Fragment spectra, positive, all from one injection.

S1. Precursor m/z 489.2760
m/z 86.0978 / 133 C5H12N+; 98.0581 / 97; 116.0712 / 130 C5H10NO2+; 136.0808 / 230; 160.1053 / 58; 167.1628 / 51; 181.1017 / 51 C14H13+; 183.1497 / 612 C10H19N2O+; 184.1523 / 95; 197.1270 / 54 C10H17N2O2+; 208.0727 / 67 C9H10N3O3+; 211.1462 / 535; 212.1567 / 94; 214.1670 / 63; 217.1422 / 66; 233.1312 / 999 C18H17+; 244.1409 / 86; 245.1274 / 247 C14H17N2O2+; 261.1252 / 519; 263.1430 / 234 C19H19O+; 279.1399 / 416 C19H19O2+; 296.1499 / 58 C15H22NO5+; 341.1797 / 79; 374.2018 / 117; 376.1833 / 133 C19H26N3O5+; 377.1888 / 54; 392.2086 / 56 C21H30NO6+; 446.6800 / 69
ID: Tentatively CC(C)CC(N)C(=O)N1CCCC1C(=O)NC(Cc1ccc(O)cc1)C(=O)N1CCCC1C(=O)O or a related isomer (C25H36N4O6, [M+H]+). Likely class: Polypeptides. This scan alone may not settle the call. (p = 0.51). RT = 2.4 min.
Ranked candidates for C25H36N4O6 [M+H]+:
  CC(C)CC(N)C(=O)N1CCCC1C(=O)NC(Cc1ccc(O)cc1)C(=O)N1CCCC1C(=O)O 0.27
  CCC(C)C(N)C(=O)N1CCCC1C(=O)NC(Cc1ccc(O)cc1)C(=O)N1CCCC1C(=O)O (in silico) 0.04
  other 0.69

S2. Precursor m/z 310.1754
m/z 70.0653 / 171 C4H8N+; 71.0700 / 45; 84.0823 / 220 C5H10N+; 104.0537 / 119; 120.0823 / 285 C8H10N+; 129.1030 / 76 C6H13N2O+; 130.0888 / 145; 136.0776 / 44; 147.1149 / 377 C11H15+; 148.1149 / 65; 209.1294 / 69 C11H17N2O2+; 217.1353 / 430 C13H17N2O+; 218.1379 / 70; 226.1549 / 171 C11H20N3O2+; 244.1680 / 999 C11H22N3O3+; 245.1650 / 105; 300.1700 / 144
ID: Tentative composition C15H24N3O4+. This spectrum alone may not be enough to confirm it. (p = 0.77). RT = 2.4 min.
Ranked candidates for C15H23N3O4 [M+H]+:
  Pro-Pro-Pro, O=C(O)C1CCCN1C(=O)C1CCCN1C(=O)C1CCCN1 0.47
  other 0.53

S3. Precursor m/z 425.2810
m/z 70.0663 / 153 C4H8N+; 116.0724 / 300 C5H10NO2+; 169.1350 / 768 C9H17N2O+; 170.1391 / 149; 183.1513 / 642 C10H19N2O+; 184.1521 / 67; 185.1663 / 46 C10H21N2O+; 197.1299 / 554 C10H17N2O2+; 198.1379 / 56; 211.1469 / 999 C16H19+; 212.1493 / 159; 213.1545 / 60; 215.1428 / 193 C15H19O+; 310.2186 / 169; 311.2140 / 92 C20H27N2O+; 312.1933 / 77; 340.1269 / 43
ID: Likely formula C21H36N4O5 ([M+H]+, ion C21H37N4O5+). This scan alone may not settle the call. (p = 0.80). RT = 2.4 min.
Ranked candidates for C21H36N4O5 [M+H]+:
  CC(C)CC(N)C(=O)N1CCCC1C(=O)NC(C(=O)N1CCCC1C(=O)O)C(C)C (in silico) 0.10
  CCC(C)C(N)C(=O)N1CCCC1C(=O)NC(C(=O)N1CCCC1C(=O)O)C(C)C (in silico) 0.03
  other 0.87

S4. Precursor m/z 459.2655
m/z 70.0617 / 41; 126.0522 / 41; 169.1348 / 339 C9H17N2O+; 197.1295 / 236 C10H17N2O2+; 263.1410 / 999; 264.1423 / 106; 360.1943 / 638; 361.1959 / 76
ID: Tentative composition C24H35N4O5+. This scan alone may not settle the call. (p = 0.82). RT = 2.4 min.
Ranked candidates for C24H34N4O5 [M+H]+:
  CC(C)C(N)C(=O)N1CCCC1C(=O)N1CCCC1C(=O)NC(Cc1ccccc1)C(=O)O (in silico) 0.07
  CC(C)C(NC(=O)C1CCCN1)C(=O)N1CCCC1C(=O)NC(Cc1ccccc1)C(=O)O (in silico) 0.04
  CC(C)C(N)C(=O)N1CCCC1C(=O)NC(Cc1ccccc1)C(=O)N1CCCC1C(=O)O (in silico) 0.03
  other 0.86

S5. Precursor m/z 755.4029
m/z 167.0823 / 161 C8H11N2O2+; 184.1122 / 200 C13H14N+; 203.0670 / 100; 212.1058 / 719 C14H14NO+; 213.1051 / 213; 226.1180 / 89 C10H16N3O3+; 229.1551 / 970 C11H21N2O3+; 230.1546 / 137 C15H20NO+; 288.1627 / 58; 309.1540 / 104; 316.1606 / 78; 326.1810 / 103; 327.1725 / 69; 344.1936 / 78; 354.1642 / 66; 355.1618 / 103; 356.1574 / 70; 369.1335 / 56; 413.1976 / 58; 414.1584 / 92; 439.2984 / 66; 440.2486 / 999; 441.2567 / 119; 442.2515 / 77; 466.7286 / 59; 472.2463 / 88; 511.2133 / 67; 527.2474 / 77
ID: Likely formula C33H54N8O12 ([M+H]+, ion C33H55N8O12+). (p = 0.86). RT = 2.5 min

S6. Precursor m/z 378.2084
m/z 70.0687 / 148; 86.0965 / 375 C5H12N+; 115.0569 / 114 C6H11S+; 116.0602 / 116; 120.0796 / 108 C8H10N+; 125.0733 / 237; 130.0485 / 124 C5H8NO3+; 141.1036 / 138 C7H13N2O+; 157.0643 / 393 C11H9O+; 167.0825 / 999 C8H11N2O2+; 175.0723 / 315 C6H11N2O4+; 178.0518 / 179; 184.1105 / 219 C13H14N+; 188.1339 / 94; 195.0799 / 175; 201.1235 / 283 C9H17N2O3+; 203.0674 / 231 C7H11N2O5+; 211.1388 / 243; 212.1054 / 582; 229.1567 / 443; 230.1604 / 120; 239.1449 / 191; 263.1436 / 148 C11H23N2O3S+; 267.1385 / 237; 270.1444 / 106 C12H20N3O4+; 300.1231 / 112 C14H22NO4S+; 309.1451 / 353 C12H25N2O5S+; 316.1592 / 156 C15H26NO4S+
ID: Tentative composition C16H32N3O5S+. This ion alone may not settle the call. (p = 0.57). RT = 2.5 min

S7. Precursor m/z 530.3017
m/z 120.0742 / 60; 127.0885 / 100; 145.0701 / 72 C4H9N4O2+; 155.0834 / 481; 165.0671 / 65 C8H9N2O2+; 166.1292 / 69; 167.0836 / 65 C13H11+; 183.1507 / 127 C10H19N2O+; 209.0941 / 67; 217.1317 / 100; 229.1558 / 999 C11H21N2O3+; 230.1594 / 74; 245.1284 / 137 C14H17N2O2+; 256.1451 / 58 C15H18N3O+; 270.1434 / 93; 274.1646 / 69; 284.1436 / 56 C21H18N+; 286.1797 / 196 C18H24NO2+; 296.8545 / 90; 301.2086 / 81 C15H29N2O4+; 311.2140 / 56; 344.7390 / 67; 347.1339 / 58 C16H19N4O5+; 351.6976 / 62; 364.1549 / 56; 377.0641 / 62; 383.2219 / 211; 397.2052 / 76
ID: Tentatively CCC(C)C(NC(=O)C1CCCN1C(=O)CNC(=O)C1CCCN1C(=O)C(N)Cc1ccccc1)C(=O)O or a related isomer (C27H39N5O6, [M+H]+). This scan alone may not settle the call. (p = 0.51). RT = 2.5 min.
Ranked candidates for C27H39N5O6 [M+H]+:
  CCC(C)C(NC(=O)C1CCCN1C(=O)CNC(=O)C1CCCN1C(=O)C(N)Cc1ccccc1)C(=O)O 0.29
  CC(C)CC(NC(=O)C1CCCN1C(=O)CNC(=O)C1CCCN1C(=O)C(N)Cc1ccccc1)C(=O)O (in silico) 0.07
  CCC(C)C(NC(=O)C1CCCN1C(=O)C(Cc1ccccc1)NC(=O)C1CCCN1C(=O)CN)C(=O)O 0.03
  other 0.61

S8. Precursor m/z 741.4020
m/z 120.0812 / 90 C8H10N+; 155.0842 / 245 C12H11+; 183.1506 / 389 C10H19N2O+; 188.1459 / 71; 213.0902 / 83; 217.1365 / 273; 230.1141 / 999; 231.1171 / 100; 240.1743 / 78 C17H22N+; 245.1333 / 115; 252.1363 / 287; 302.1516 / 182; 313.1976 / 75; 337.2236 / 451; 338.2222 / 78; 365.2212 / 403; 366.2214 / 72; 371.2022 / 81; 399.2026 / 157; 440.2592 / 71; 484.2910 / 476; 485.2956 / 169; 512.2847 / 757; 513.2900 / 135; 594.3198 / 175; 595.3138 / 78; 724.3732 / 85 C36H50N7O9+; 741.3920 / 679 C36H53N8O9+ precursor
ID: Tentatively CCC(C)C(NC(=O)C1CCCN1C(=O)CNC(=O)C1CCCN1C(=O)C(N)Cc1ccccc1)C(=O)N1CCCC1C(=O)NC(CC(N)=O)C(=O)O or a related isomer (C36H52N8O9, [M+H]+). (p = 0.53). RT = 2.6 min.
Ranked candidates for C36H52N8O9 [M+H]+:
  CCC(C)C(NC(=O)C1CCCN1C(=O)CNC(=O)C1CCCN1C(=O)C(N)Cc1ccccc1)C(=O)N1CCCC1C(=O)NC(CC(N)=O)C(=O)O 0.53
  CC(C)CC(NC(=O)C1CCCN1C(=O)CNC(=O)C1CCCN1C(=O)C(N)Cc1ccccc1)C(=O)N1CCCC1C(=O)NC(CC(N)=O)C(=O)O (in silico) 0.03
  other 0.44

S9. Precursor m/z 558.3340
m/z 70.0660 / 56 C4H8N+; 126.0578 / 45; 171.1517 / 75; 195.1136 / 60 C10H15N2O2+; 199.1436 / 41 C10H19N2O2+; 263.1421 / 999; 264.1422 / 95 C11H22NO6+; 327.2115 / 50; 360.1917 / 939; 361.1962 / 238
ID: [M+H]+ of C29H43N5O6; probably CC(C)C(N)C(=O)NC(C(=O)N1CCCC1C(=O)N1CCCC1C(=O)NC(Cc1ccccc1)C(=O)O)C(C)C or a near isomer. Likely class: Polypeptides. (p = 0.77). RT = 2.7 min.
Ranked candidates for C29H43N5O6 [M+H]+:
  CC(C)C(N)C(=O)NC(C(=O)N1CCCC1C(=O)N1CCCC1C(=O)NC(Cc1ccccc1)C(=O)O)C(C)C 0.77
  other 0.23

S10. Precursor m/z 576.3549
m/z 110.0761 / 210; 113.1129 / 76; 147.1118 / 95 C6H15N2O2+; 178.1369 / 171; 183.1508 / 531 C10H19N2O+; 184.1075 / 82 C8H14N3O2+; 203.1002 / 84; 206.1332 / 136; 211.1447 / 808 C11H19N2O2+; 217.1244 / 76 C14H17O2+; 220.0270 / 117; 223.1555 / 639; 224.1628 / 95; 229.1532 / 218 C11H21N2O3+; 251.1508 / 999; 252.1495 / 158 C16H18N3+; 254.1519 / 95; 262.0784 / 82 C7H12N5O6+; 279.1543 / 87; 296.1191 / 139 C20H14N3+; 298.1299 / 79; 309.1258 / 87; 326.2158 / 308; 377.2452 / 82; 381.1350 / 93; 428.2278 / 95; 439.2464 / 122; 479.2485 / 106
ID: Likely formula C28H45N7O6 ([M+H]+, ion C28H46N7O6+). This scan alone may not settle the call. (p = 0.91). RT = 2.7 min.
Ranked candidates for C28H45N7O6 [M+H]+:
  CC(C)CC(NC(=O)C1CCCN1C(=O)C(CC(C)C)NC(=O)C(N)Cc1cnc[nH]1)C(=O)N1CCCC1C(=O)O 0.30
  CCC(C)C(NC(=O)C1CCCN1C(=O)C(NC(=O)C(N)Cc1cnc[nH]1)C(C)CC)C(=O)N1CCCC1C(=O)O (in silico) 0.03
  CCC(C)C(NC(=O)C(N)Cc1cnc[nH]1)C(=O)N1CCCC1C(=O)NC(CC(C)C)C(=O)N1CCCC1C(=O)O (in silico) 0.03
  other 0.64

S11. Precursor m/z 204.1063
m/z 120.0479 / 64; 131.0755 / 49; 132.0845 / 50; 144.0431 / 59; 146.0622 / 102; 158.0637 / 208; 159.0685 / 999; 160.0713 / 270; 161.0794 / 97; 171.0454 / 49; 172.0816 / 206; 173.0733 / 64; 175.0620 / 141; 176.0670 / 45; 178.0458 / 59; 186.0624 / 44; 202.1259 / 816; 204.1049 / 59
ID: Likely calcium adduct ion: CaC9H19NNa+. This scan alone may not settle the call. (p = 0.53). RT = 2.7 min

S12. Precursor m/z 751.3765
m/z 120.0836 / 163; 136.0744 / 134; 147.1195 / 134; 166.0906 / 131; 169.1384 / 158; 197.1310 / 187 C15H17+; 198.1346 / 84; 199.1348 / 87; 211.1496 / 116; 233.1323 / 294 C18H17+; 261.1244 / 539; 263.1412 / 999; 311.1578 / 95; 326.1740 / 300; 342.1923 / 105; 351.1479 / 150; 360.2015 / 250; 361.1843 / 147; 374.1733 / 84; 392.1810 / 223; 404.1209 / 97; 423.2169 / 208; 461.2436 / 266; 489.2315 / 458; 490.2465 / 242; 544.2509 / 87; 588.3046 / 189; 665.3232 / 113
ID: [M+H]+ of C38H50N6O10; probably CC(C)C(NC(=O)C1CCCN1C(=O)C(N)Cc1ccc(O)cc1)C(=O)NC(CCC(=O)O)C(=O)N1CCCC1C(=O)NC(Cc1ccccc1)C(=O)O or a near isomer. (p = 0.71). RT = 2.7 min.
Ranked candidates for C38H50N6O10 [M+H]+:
  CC(C)C(NC(=O)C1CCCN1C(=O)C(N)Cc1ccc(O)cc1)C(=O)NC(CCC(=O)O)C(=O)N1CCCC1C(=O)NC(Cc1ccccc1)C(=O)O 0.71
  other 0.29

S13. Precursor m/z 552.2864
m/z 133.0606 / 59; 153.0621 / 62; 183.1553 / 106; 198.0537 / 59; 203.1092 / 106 C5H16N4NaO3+; 207.1118 / 60; 211.1462 / 268; 213.1135 / 66; 217.0868 / 55 C13H13O3+; 229.1596 / 458 C16H21O+; 247.1525 / 75; 258.1204 / 60; 273.1417 / 82; 296.1399 / 234; 300.1474 / 60; 306.1405 / 103; 322.1411 / 69; 324.2271 / 106; 342.1378 / 151; 342.2461 / 73; 390.1729 / 60; 438.1446 / 59; 439.0791 / 59; 439.1964 / 999; 440.2094 / 181; 509.2891 / 57; 513.5561 / 69; 552.2787 / 916 C27H39N5NaO6+ precursor
ID: Tentative composition C27H39N5NaO6+. This ion alone may not settle the call. (p = 0.72). RT = 2.8 min

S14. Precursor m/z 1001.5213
m/z 155.0865 / 213 C12H11+; 217.1338 / 330 C13H17N2O+; 229.1540 / 146; 230.1162 / 642; 231.1169 / 154; 233.1281 / 262; 245.1289 / 128; 252.1360 / 298; 261.1236 / 184; 337.2261 / 999; 365.2186 / 888; 366.2239 / 241; 390.1849 / 144; 399.2052 / 95; 408.1851 / 109; 415.2032 / 118; 484.3078 / 104; 500.2796 / 135; 505.2496 / 106; 528.2822 / 97; 530.2978 / 151; 562.2684 / 108; 577.3049 / 95; 594.3192 / 503; 595.3278 / 238; 772.4046 / 163; 773.3951 / 108; 1001.5167 / 470 C50H69N10O12+ precursor
ID: Likely formula C50H68N10O12 ([M+H]+, ion C50H69N10O12+). This scan alone may not settle the call. (p = 0.85). RT = 2.8 min

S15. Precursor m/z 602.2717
m/z 116.0766 / 142; 120.0708 / 55; 159.0904 / 50 C10H11N2+; 167.0837 / 352; 211.1491 / 55; 215.0951 / 79; 217.1372 / 999 C10H21N2OS+; 218.1376 / 170; 229.1594 / 59; 241.1129 / 55; 243.0767 / 275; 244.1364 / 122 C12H22NO2S+; 245.1302 / 551; 246.1307 / 55; 247.1356 / 52; 250.1539 / 61; 255.1490 / 53; 257.1011 / 79; 258.1002 / 68; 263.1384 / 120 C14H19N2O3+; 312.1294 / 100; 340.1343 / 433; 360.1956 / 210; 367.6546 / 52; 374.1118 / 59; 405.7758 / 53; 458.2226 / 57; 507.5074 / 77
ID: Tentative composition C29H40N5O7S+. This scan alone may not settle the call. (p = 0.61). RT = 2.9 min.
Ranked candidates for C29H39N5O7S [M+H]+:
  CSCCC(NC(=O)C1CCC(=O)N1)C(=O)N1CCCC1C(=O)NC(Cc1ccccc1)C(=O)N1CCCC1C(=O)O (in silico) 0.12
  other 0.88

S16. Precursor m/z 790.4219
m/z 70.0665 / 79 C4H8N+; 120.0879 / 53; 136.0743 / 46; 155.0853 / 135 C12H11+; 183.1513 / 51 C10H19N2O+; 217.1358 / 170 C13H17N2O+; 229.1555 / 582 C11H21N2O3+; 230.1592 / 48; 233.1291 / 161 C13H17N2O2+; 245.1316 / 96 C19H17+; 261.1245 / 242; 263.1322 / 43 C9H19N4O5+; 269.1638 / 44; 286.1790 / 196; 337.2224 / 122; 365.2142 / 44; 383.2290 / 999; 384.2329 / 233; 390.1764 / 52; 408.1868 / 92; 409.1916 / 46; 505.2534 / 48; 513.2678 / 43; 530.2997 / 124; 531.3125 / 68; 562.2593 / 74; 618.3372 / 42; 790.4148 / 306 C41H56N7O9+ precursor
ID: [M+H]+ of C41H55N7O9; probably CCC(C)C(NC(=O)C1CCCN1C(=O)CNC(=O)C1CCCN1C(=O)C(Cc1ccccc1)NC(=O)C1CCCN1C(=O)C(N)Cc1ccc(O)cc1)C(=O)O or a near isomer. (p = 0.70). RT = 2.9 min.
Ranked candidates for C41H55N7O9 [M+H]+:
  CCC(C)C(NC(=O)C1CCCN1C(=O)CNC(=O)C1CCCN1C(=O)C(Cc1ccccc1)NC(=O)C1CCCN1C(=O)C(N)Cc1ccc(O)cc1)C(=O)O 0.70
  other 0.30

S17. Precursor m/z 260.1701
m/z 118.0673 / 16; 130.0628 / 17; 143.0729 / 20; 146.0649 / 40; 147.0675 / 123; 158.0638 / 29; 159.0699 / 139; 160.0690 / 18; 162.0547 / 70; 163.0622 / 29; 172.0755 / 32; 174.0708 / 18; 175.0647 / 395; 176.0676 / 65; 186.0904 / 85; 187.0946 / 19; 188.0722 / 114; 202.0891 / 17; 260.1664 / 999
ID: Likely calcium adduct ion: CaC15H26N+. (p = 0.82). RT = 3.2 min

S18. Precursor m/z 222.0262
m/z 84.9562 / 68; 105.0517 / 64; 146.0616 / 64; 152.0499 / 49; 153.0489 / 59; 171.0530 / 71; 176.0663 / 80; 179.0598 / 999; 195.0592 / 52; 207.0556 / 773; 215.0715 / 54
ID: Likely calcium adduct ion: CaC9H12NOS+. (p = 0.74). RT = 3.3 min

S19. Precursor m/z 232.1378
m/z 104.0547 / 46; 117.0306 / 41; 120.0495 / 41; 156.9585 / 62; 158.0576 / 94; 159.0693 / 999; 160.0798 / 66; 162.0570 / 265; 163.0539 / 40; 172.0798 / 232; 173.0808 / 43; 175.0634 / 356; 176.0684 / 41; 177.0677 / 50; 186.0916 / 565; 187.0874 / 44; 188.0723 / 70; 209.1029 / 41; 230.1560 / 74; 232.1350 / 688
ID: Likely calcium adduct ion: CaC13H22N+. This scan alone may not settle the call. (p = 0.63). RT = 3.3 min

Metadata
Source: Pseudomonas aeruginosa
Acquired on: microTOF LC
Genotype: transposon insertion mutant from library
Strain: PA14
Extract: ethyl acetate/methanol
Project: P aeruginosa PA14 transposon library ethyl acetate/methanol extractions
Tags: proteomics
